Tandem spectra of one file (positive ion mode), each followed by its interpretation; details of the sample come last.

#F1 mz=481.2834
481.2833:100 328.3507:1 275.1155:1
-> The ion is C28H43NaO3P+. This ion alone may not settle the call. Retention time: 8.5 min.

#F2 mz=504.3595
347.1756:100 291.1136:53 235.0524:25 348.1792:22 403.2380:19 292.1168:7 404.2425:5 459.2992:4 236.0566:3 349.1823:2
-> Best ion formula, uncertain: C30H51NO3P+. This scan alone may not settle the call. Retention time: 8.5 min.

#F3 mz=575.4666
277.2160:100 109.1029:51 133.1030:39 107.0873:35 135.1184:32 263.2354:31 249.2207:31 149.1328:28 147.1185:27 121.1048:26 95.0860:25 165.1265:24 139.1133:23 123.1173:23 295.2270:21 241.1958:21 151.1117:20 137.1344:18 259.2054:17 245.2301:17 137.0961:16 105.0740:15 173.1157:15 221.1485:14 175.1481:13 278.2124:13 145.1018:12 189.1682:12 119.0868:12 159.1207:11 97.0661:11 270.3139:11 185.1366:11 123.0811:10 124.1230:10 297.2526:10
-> Best ion formula, uncertain: C36H63O5+. This scan alone may not settle the call. Retention time: 8.3 min.
Peak assignments: 295.2270 = C18H31O3+ | 277.2160 = C18H29O2+ | 259.2054 = C18H27O+ | 249.2207 = C17H29O+ | 241.1958 = C18H25+ | 175.1481 = C13H19+ | 151.1117 = C10H15O+ | 149.1328 = C11H17+ | 145.1018 = C11H13+ | 139.1133 = C9H15O+ | 137.0961 = C9H13O+ | 135.1184 = C10H15+ | 123.1173 = C9H15+ | 123.0811 = C8H11O+ | 119.0868 = C9H11+ | 97.0661 = C6H9O+ | 95.0860 = C7H11+

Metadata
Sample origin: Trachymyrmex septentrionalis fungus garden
Acquired on: maXis
Study design: Fungus garden of the leafcutter-like ant Trachymyrmex septentrionalis was deconstructed into fungus garden samples, corn flour substrate, ant trash and ants. Extracts were profiled by LC-MS/MS to map the chemistry of each component.
Method: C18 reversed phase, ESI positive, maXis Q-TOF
Extract: dichloromethane:methanol 2:1
Material: fungus garden
Project: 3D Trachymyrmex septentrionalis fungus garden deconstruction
